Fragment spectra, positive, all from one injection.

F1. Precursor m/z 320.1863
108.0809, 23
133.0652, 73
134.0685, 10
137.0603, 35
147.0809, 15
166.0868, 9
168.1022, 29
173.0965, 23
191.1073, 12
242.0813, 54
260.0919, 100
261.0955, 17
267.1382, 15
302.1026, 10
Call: Tentative composition C18H26NO4+. Estimated probability 0.68. RT 3.0 min.
Peak formulas, by exact mass: 108.0809: C7H10N+; 133.0652: C9H9O+ (loss of C9H17NO3); 137.0603: C8H9O2+ (loss of C10H17NO2); 147.0809: C10H11O+ (loss of C8H15NO3); 166.0868: C9H12NO2+ (loss of C9H14O2); 168.1022: C9H14NO2+ (loss of C9H12O2); 173.0965: C12H13O+ (loss of C6H13NO3); 191.1073: C12H15O2+ (loss of C6H11NO2); 267.1382: C18H19O2+ (loss of 2 H2O + NH3)

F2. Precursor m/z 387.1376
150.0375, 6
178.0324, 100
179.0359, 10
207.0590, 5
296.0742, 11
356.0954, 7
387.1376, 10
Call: [M+H]+ of C20H22N2O4S, probably CNCCN1C(=O)C(OC(C)=O)C(c2ccc(O)cc2)Sc2ccccc21. Estimated probability 0.75. RT 3.1 min.
Peak formulas, by exact mass: 150.0375: C8H8NS+; 178.0324: C9H8NOS+; 207.0590: C10H11N2OS+ (loss of C10H12O3); 296.0742: C17H14NO2S+ (loss of C3H9NO2); 356.0954: C19H18NO4S+ (loss of CH5N); 387.1376: C20H23N2O4S+ (precursor)
Chance of each structure for C20H22N2O4S [M+H]+: CNCCN1C(=O)C(OC(C)=O)C(c2ccc(O)cc2)Sc2ccccc21, p=75%; other, p=25%

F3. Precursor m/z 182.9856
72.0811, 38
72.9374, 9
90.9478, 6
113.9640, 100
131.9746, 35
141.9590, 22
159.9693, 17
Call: Likely iron adduct ion: FeC5H7N2O2+. Estimated probability 0.82. RT 3.1 min.

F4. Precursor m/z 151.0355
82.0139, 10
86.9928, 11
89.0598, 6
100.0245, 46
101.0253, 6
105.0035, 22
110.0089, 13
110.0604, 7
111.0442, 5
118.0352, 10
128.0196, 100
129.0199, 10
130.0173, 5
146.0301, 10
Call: Likely magnesium adduct ion: MgC5H7N2O2+. Estimated probability 0.79. RT 3.2 min.

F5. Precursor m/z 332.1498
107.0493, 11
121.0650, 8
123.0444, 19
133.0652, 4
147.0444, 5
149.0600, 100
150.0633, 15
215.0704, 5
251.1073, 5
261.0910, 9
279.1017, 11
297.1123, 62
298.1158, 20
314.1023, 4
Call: Ion C18H22NO5+, likely [M+NH4]+ of C18H18O5; structure open. Class: Furanoid lignans. Estimated probability 0.97. RT 3.3 min.
Peak formulas, by exact mass: 107.0493: C7H7O+; 121.0650: C8H9O+; 123.0444: C7H7O2+; 133.0652: C9H9O+ (loss of C9H13NO4); 147.0444: C9H7O2+ (loss of C9H15NO3); 149.0600: C9H9O2+ (loss of C9H13NO3); 215.0704: C13H11O3+ (loss of C5H11NO2); 251.1073: C17H15O2+ (loss of CH7NO3); 261.0910: C18H13O2+ (loss of H9NO3); 279.1017: C18H15O3+ (loss of 2 H2O + NH3); 297.1123: C18H17O4+ (loss of H2O + NH3)
Chance of each structure for C18H18O5 [M+NH4]+: 4'-Hydroxyenterolactone, O=C1OCC(Cc2ccc(O)c(O)c2)C1Cc1cccc(O)c1, p=17%; 4-Hydroxyenterolactone, O=C1OCC(Cc2cccc(O)c2)C1Cc1ccc(O)c(O)c1, p=5%; 2'-Hydroxyenterolactone, O=C1OCC(Cc2cccc(O)c2O)C1Cc1cccc(O)c1, p=4%; other, p=74%

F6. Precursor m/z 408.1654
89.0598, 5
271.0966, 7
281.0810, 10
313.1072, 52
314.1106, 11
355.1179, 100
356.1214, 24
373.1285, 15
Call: Tentatively COc1cc(CCC(=O)O)cc(-c2cc(CCC(=O)O)cc(OC)c2O)c1O (C20H22O8, [M+NH4]+). Class: Phenylpropanoic acids. Estimated probability 0.64. RT 3.3 min.
Peak formulas, by exact mass: 89.0598: C4H9O2+; 271.0966: C16H15O4+ (loss of C4H11NO4); 281.0810: C17H13O4+ (loss of C3H13NO4); 313.1072: C18H17O5+ (loss of C2H9NO3); 355.1179: C20H19O6+ (loss of 2 H2O + NH3); 373.1285: C20H21O7+ (loss of H2O + NH3)
Chance of each structure for C20H22O8 [M+NH4]+: COc1cc(CCC(=O)O)cc(-c2cc(CCC(=O)O)cc(OC)c2O)c1O, p=64%; other, p=36%

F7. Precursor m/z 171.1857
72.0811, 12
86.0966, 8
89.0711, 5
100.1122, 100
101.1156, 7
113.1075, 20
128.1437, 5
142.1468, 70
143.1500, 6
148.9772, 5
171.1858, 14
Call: Ion C10H23N2+, likely [M+H]+ of C10H22N2; structure open. Estimated probability 0.89. RT 3.3 min.
Peak formulas, by exact mass: 72.0811: C4H10N+ (loss of C6H13N); 86.0966: C5H12N+ (loss of C5H11N); 100.1122: C6H14N+ (loss of C4H9N); 113.1075: C6H13N2+ (loss of C4H10); 128.1437: C8H18N+ (loss of C2H5N); 171.1858: C10H23N2+ (precursor)
Chance of each structure for C10H22N2 [M+H]+: N,N,N',N'-tetraethylethene-1,2-diamine, CCN(C=CN(CC)CC)CC, p=17%; other, p=83%

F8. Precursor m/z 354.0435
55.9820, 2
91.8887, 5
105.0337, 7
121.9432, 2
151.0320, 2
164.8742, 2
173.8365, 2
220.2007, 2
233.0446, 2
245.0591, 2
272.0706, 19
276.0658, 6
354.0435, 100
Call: Ion C18H12NO5S+, likely [M+H]+ of C18H11NO5S; structure open. Estimated probability 0.88. RT 3.3 min.
Peak formulas, by exact mass: 105.0337: C7H5O+; 233.0446: C12H9O5+ (loss of C6H3NS); 272.0706: C18H10NO2+ (loss of H2O3S); 276.0658: C17H10NO3+ (loss of CH2O2S); 354.0435: C18H12NO5S+ (precursor)
Chance of each structure for C18H11NO5S [M+H]+: 2-(1,3-dioxoinden-2-yl)quinoline-8-sulfonic acid, O=C1c2ccccc2C(=O)C1c1ccc2cccc(S(=O)(=O)O)c2n1, p=30%; 2-(1,3-dioxoinden-2-yl)quinoline-6-sulfonic acid, O=C1c2ccccc2C(=O)C1c1ccc2cc(S(=O)(=O)O)ccc2n1, p=14%; 8-(1,3-dioxoisoindol-2-yl)naphthalene-1-sulfonic acid, O=C1c2ccccc2C(=O)N1c1cccc2cccc(S(=O)(=O)O)c12, p=8%; 5-(1,3-dioxoisoindol-2-yl)naphthalene-2-sulfonic acid, O=C1c2ccccc2C(=O)N1c1cccc2cc(S(=O)(=O)O)ccc12, p=4%; 2-(1-hydroxy-3-oxoinden-2-yl)quinoline-8-sulfonic acid, O=C1C(c2ccc3cccc(S(=O)(=O)O)c3n2)=C(O)c2ccccc21, p=3%; other, p=41%

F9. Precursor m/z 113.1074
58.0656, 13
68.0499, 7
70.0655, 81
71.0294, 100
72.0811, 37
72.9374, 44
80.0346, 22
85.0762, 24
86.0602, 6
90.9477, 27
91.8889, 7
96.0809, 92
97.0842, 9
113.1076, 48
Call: Ion formula C6H13N2+; adduct and structure open. Estimated probability 1.00. RT 3.4 min.
Peak formulas, by exact mass: 58.0656: C3H8N+ (loss of C3H5N); 68.0499: C4H6N+ (loss of C2H7N); 70.0655: C4H8N+ (loss of C2H5N); 72.0811: C4H10N+ (loss of C2H3N); 85.0762: C4H9N2+ (loss of C2H4); 96.0809: C6H10N+ (loss of NH3); 113.1076: C6H13N2+ (precursor)

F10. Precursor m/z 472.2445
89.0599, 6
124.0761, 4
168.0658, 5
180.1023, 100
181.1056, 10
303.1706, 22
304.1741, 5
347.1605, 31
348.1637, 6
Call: Ion C25H34N3O6+, likely [M+H]+ of C25H33N3O6; structure open. A better scan would help confirm this. Estimated probability 0.77. RT 3.4 min.
Peak formulas, by exact mass: 124.0761: C7H10NO+; 168.0658: C8H10NO3+; 180.1023: C10H14NO2+; 303.1706: C17H23N2O3+ (loss of C8H11NO3); 347.1605: C18H23N2O5+ (loss of C7H11NO)

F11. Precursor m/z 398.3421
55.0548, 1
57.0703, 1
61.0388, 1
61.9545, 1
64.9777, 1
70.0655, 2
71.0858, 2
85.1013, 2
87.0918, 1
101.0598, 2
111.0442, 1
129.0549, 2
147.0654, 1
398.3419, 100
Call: Tentative composition C27H44NO+. RT 4.0 min.

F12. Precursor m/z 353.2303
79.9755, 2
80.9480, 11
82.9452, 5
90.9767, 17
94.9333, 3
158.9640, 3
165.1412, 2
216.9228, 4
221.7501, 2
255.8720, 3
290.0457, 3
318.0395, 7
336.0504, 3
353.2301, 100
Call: Tentative composition C18H34NaO5+. A better scan would help confirm this. RT 4.1 min.

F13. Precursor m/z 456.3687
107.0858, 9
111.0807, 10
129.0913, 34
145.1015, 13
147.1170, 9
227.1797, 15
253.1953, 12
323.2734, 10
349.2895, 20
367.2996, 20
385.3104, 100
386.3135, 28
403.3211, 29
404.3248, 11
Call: [M+NH4]+ of C26H46O5; a weak lead is CC(O)C(O)CCC(C)C1CCC2C3C(O)CC4CC(O)CCC4(C)C3CC(O)C12C or something close to it. Class: Steroids and steroid derivatives. Estimated probability 0.52. RT 4.2 min.
Peak formulas, by exact mass: 107.0858: C8H11+; 111.0807: C7H11O+; 129.0913: C7H13O2+; 145.1015: C11H13+; 147.1170: C11H15+; 227.1797: C17H23+; 323.2734: C24H35+ (loss of C2H15NO5); 367.2996: C26H39O+ (loss of H11NO4); 385.3104: C26H41O2+ (loss of H9NO3); 403.3211: C26H43O3+ (loss of 2 H2O + NH3)
Chance of each structure for C26H46O5 [M+NH4]+: CC(O)C(O)CCC(C)C1CCC2C3C(O)CC4CC(O)CCC4(C)C3CC(O)C12C, p=22%; CC(CCC(O)CCO)C1CCC2C3C(O)CC4CC(O)CCC4(C)C3CC(O)C12C, p=13%; other, p=65%

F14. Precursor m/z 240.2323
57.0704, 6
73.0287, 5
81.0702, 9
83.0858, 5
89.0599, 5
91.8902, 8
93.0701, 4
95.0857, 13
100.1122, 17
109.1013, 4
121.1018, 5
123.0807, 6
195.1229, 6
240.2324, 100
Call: Tentative composition C15H30NO+. Estimated probability 0.80. RT 4.2 min.
Peak formulas, by exact mass: 57.0704: C4H9+ (loss of C11H21NO); 81.0702: C6H9+ (loss of C9H21NO); 83.0858: C6H11+ (loss of C9H19NO); 93.0701: C7H9+ (loss of C8H21NO); 95.0857: C7H11+ (loss of C8H19NO); 100.1122: C6H14N+ (loss of C9H16O); 109.1013: C8H13+ (loss of C7H17NO); 121.1018: C9H13+ (loss of C6H17NO); 123.0807: C8H11O+ (loss of C7H19N); 240.2324: C15H30NO+ (precursor)

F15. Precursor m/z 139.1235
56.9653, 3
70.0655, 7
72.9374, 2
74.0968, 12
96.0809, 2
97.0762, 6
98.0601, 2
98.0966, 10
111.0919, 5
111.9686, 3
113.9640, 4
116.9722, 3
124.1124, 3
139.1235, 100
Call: Tentative composition C8H15N2+. This spectrum alone may not be enough to confirm it. Estimated probability 0.73. RT 4.2 min.
Peak formulas, by exact mass: 70.0655: C4H8N+ (loss of C4H7N); 74.0968: C4H12N+ (loss of C4H3N); 96.0809: C6H10N+ (loss of C2H5N); 97.0762: C5H9N2+ (loss of C3H6); 98.0966: C6H12N+ (loss of C2H3N); 111.0919: C6H11N2+ (loss of C2H4); 139.1235: C8H15N2+ (precursor)

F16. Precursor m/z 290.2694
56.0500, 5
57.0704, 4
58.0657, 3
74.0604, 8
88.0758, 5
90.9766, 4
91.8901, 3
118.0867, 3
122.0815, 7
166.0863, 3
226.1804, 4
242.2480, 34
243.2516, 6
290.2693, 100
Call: Ion C16H36NO3+, likely [M+H]+ of C16H35NO3; structure open. Class: Organonitrogen compounds. Estimated probability 0.87. RT 4.3 min.
Peak formulas, by exact mass: 56.0500: C3H6N+; 57.0704: C4H9+; 58.0657: C3H8N+; 74.0604: C3H8NO+; 88.0758: C4H10NO+; 118.0867: C5H12NO2+ (loss of C11H24O); 122.0815: C4H12NO3+ (loss of C12H24); 242.2480: C15H32NO+ (loss of CH4O2); 290.2693: C16H36NO3+ (precursor)
Chance of each structure for C16H35NO3 [M+H]+: N,N-bis(2-hydroxyethyl)dodecan-1-amine oxide, CCCCCCCCCCCC[N+]([O-])(CCO)CCO, p=49%; other, p=51%

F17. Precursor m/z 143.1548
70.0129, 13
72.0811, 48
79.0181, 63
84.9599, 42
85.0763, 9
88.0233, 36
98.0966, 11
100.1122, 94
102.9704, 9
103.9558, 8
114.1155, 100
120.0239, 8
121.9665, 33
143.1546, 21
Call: Ion C8H19N2+, likely [M+H]+ of C8H18N2; structure open. Estimated probability 0.81. RT 4.3 min.
Peak formulas, by exact mass: 72.0811: C4H10N+ (loss of C4H9N); 85.0763: C4H9N2+ (loss of C4H10); 98.0966: C6H12N+ (loss of C2H7N); 100.1122: C6H14N+ (loss of C2H5N); 143.1546: C8H19N2+ (precursor)

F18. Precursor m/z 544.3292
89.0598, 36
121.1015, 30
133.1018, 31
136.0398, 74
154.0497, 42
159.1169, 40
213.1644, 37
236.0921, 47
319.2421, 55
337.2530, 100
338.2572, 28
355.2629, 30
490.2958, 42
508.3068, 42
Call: Ion C31H46NO7+, likely [M+H]+ of C31H45NO7; structure open. Class: Steroids and steroid derivatives. Estimated probability 0.89. RT 4.4 min.
Peak formulas, by exact mass: 121.1015: C9H13+; 133.1018: C10H13+; 136.0398: C7H6NO2+; 154.0497: C7H8NO3+; 159.1169: C12H15+; 213.1644: C16H21+; 236.0921: C12H14NO4+; 319.2421: C24H31+; 337.2530: C24H33O+; 355.2629: C24H35O2+ (loss of C7H11NO5); 490.2958: C31H40NO4+ (loss of 3 H2O); 508.3068: C31H42NO5+ (loss of 2 H2O)
Chance of each structure for C31H45NO7 [M+H]+: CC(CCC(=O)Nc1ccc(O)c(C(=O)O)c1)C1CCC2C3C(O)CC4CC(O)CCC4(C)C3CC(O)C12C (in silico), p=17%; other, p=83%

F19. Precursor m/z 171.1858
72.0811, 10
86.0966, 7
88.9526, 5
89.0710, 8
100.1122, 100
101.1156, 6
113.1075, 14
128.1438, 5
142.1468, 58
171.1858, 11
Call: Ion C10H23N2+, likely [M+H]+ of C10H22N2; structure open. Estimated probability 0.89. RT 4.5 min.
Peak formulas, by exact mass: 72.0811: C4H10N+ (loss of C6H13N); 86.0966: C5H12N+ (loss of C5H11N); 100.1122: C6H14N+ (loss of C4H9N); 113.1075: C6H13N2+ (loss of C4H10); 128.1438: C8H18N+ (loss of C2H5N); 171.1858: C10H23N2+ (precursor)
Chance of each structure for C10H22N2 [M+H]+: N,N,N',N'-tetraethylethene-1,2-diamine, CCN(C=CN(CC)CC)CC, p=17%; other, p=83%

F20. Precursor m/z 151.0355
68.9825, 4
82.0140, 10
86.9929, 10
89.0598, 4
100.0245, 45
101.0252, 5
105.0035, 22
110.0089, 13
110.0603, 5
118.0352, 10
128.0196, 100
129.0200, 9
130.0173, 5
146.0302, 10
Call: Likely magnesium adduct ion: MgC5H7N2O2+. Estimated probability 0.79. RT 4.5 min.

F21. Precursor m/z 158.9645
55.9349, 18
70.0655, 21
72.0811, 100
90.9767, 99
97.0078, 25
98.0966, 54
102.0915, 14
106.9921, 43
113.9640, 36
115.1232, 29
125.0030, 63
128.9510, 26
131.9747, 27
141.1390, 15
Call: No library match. No formula scored well. RT 4.6 min.

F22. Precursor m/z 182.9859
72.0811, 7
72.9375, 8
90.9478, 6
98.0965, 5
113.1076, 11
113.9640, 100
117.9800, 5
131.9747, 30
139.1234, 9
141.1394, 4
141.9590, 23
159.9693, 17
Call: Reads as inorganic or metal-containing ion. Estimated probability 0.80. RT 4.6 min.

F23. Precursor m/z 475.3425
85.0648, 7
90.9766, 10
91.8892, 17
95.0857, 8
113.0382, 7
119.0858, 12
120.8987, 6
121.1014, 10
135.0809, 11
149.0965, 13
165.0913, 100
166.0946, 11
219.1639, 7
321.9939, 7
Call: Ion C29H47O5+, likely [M+H]+ of C29H46O5; structure open. Estimated probability 0.81. RT 4.8 min.
Peak formulas, by exact mass: 85.0648: C5H9O+; 95.0857: C7H11+; 113.0382: C9H5+; 119.0858: C9H11+; 121.1014: C9H13+; 135.0809: C9H11O+; 149.0965: C10H13O+; 165.0913: C10H13O2+

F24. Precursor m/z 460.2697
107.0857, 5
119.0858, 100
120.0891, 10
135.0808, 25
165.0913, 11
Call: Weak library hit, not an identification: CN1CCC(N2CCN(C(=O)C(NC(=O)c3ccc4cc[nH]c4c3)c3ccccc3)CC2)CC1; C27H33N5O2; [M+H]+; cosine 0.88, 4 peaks. Tentative formulas, best first: C26H38NO6+ (score 0.88, explains 88%). Under C26H38NO6+: peaks explained: 165.0913 C10H13O2+, 135.0808 C9H11O+, 119.0858 C9H11+, 107.0857 C8H11+. RT 4.8 min.

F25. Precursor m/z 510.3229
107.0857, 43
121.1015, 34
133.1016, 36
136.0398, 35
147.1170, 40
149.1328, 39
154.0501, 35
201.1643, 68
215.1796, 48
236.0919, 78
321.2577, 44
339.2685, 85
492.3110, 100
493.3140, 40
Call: Tentative composition C31H44NO5+. Estimated probability 0.70. RT 4.8 min.
Peak formulas, by exact mass: 107.0857: C8H11+; 121.1015: C9H13+; 133.1016: C10H13+; 136.0398: C7H6NO2+; 147.1170: C11H15+; 149.1328: C11H17+; 154.0501: C7H8NO3+; 201.1643: C15H21+; 215.1796: C16H23+; 236.0919: C12H14NO4+; 321.2577: C24H33+ (loss of C7H11NO5); 339.2685: C24H35O+ (loss of C7H9NO4); 492.3110: C31H42NO4+ (loss of H2O)

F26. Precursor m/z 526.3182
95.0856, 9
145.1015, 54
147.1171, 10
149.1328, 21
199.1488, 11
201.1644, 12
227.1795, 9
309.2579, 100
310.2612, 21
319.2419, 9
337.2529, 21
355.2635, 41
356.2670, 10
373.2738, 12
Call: Tentative composition C31H44NO6+. A better scan would help confirm this. Estimated probability 0.75. RT 4.8 min.
Peak formulas, by exact mass: 95.0856: C7H11+; 145.1015: C11H13+; 147.1171: C11H15+; 149.1328: C11H17+; 199.1488: C15H19+; 201.1644: C15H21+; 227.1795: C17H23+; 309.2579: C23H33+; 319.2419: C24H31+; 337.2529: C24H33O+ (loss of C7H11NO5); 355.2635: C24H35O2+ (loss of C7H9NO4); 373.2738: C24H37O3+ (loss of C7H7NO3)

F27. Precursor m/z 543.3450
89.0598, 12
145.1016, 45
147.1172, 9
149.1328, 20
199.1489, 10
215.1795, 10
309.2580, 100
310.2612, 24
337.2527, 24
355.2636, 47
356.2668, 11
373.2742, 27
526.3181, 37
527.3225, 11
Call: Tentative composition C31H47N2O6+. Estimated probability 0.56. RT 4.9 min.
Peak formulas, by exact mass: 145.1016: C11H13+; 147.1172: C11H15+; 149.1328: C11H17+; 199.1489: C15H19+; 215.1795: C16H23+; 309.2580: C23H33+; 337.2527: C24H33O+; 355.2636: C24H35O2+ (loss of C7H12N2O4); 373.2742: C24H37O3+ (loss of C7H10N2O3); 526.3181: C31H44NO6+ (loss of NH3)
Chance of each structure for C31H43NO6 [M+NH4]+: Cc1ccc(OC(=O)CCC(C)C2CCC3C4CCC5CC(O)CCC5(C)C4CC(=O)C23C)c([N+](=O)[O-])c1 (in silico), p=6%; CC(CCC(=O)Nc1ccc(O)c(C(=O)O)c1)C1CCC2C3CCC4CC(O)CCC4(C)C3CC(=O)C12C (in silico), p=4%; other, p=90%

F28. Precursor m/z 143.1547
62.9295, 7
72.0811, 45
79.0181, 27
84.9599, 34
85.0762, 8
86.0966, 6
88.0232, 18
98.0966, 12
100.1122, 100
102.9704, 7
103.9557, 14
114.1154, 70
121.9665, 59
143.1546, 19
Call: Ion C8H19N2+, likely [M+H]+ of C8H18N2; structure open. Estimated probability 0.81. RT 4.9 min.
Peak formulas, by exact mass: 72.0811: C4H10N+ (loss of C4H9N); 85.0762: C4H9N2+ (loss of C4H10); 86.0966: C5H12N+ (loss of C3H7N); 98.0966: C6H12N+ (loss of C2H7N); 100.1122: C6H14N+ (loss of C2H5N); 143.1546: C8H19N2+ (precursor)

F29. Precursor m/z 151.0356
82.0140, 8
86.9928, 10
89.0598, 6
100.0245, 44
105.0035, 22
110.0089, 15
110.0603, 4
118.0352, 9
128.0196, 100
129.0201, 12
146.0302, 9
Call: Likely magnesium adduct ion: MgC5H7N2O2+. Estimated probability 0.79. RT 4.9 min.

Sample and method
Sample origin: Homo sapiens
Instrument: Q Exactive
Preparation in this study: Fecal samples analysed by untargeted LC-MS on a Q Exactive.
Clinical group: inflammatory bowel disease
Material: feces
Data set: IBD Stool Samples Metabolomics
Tags: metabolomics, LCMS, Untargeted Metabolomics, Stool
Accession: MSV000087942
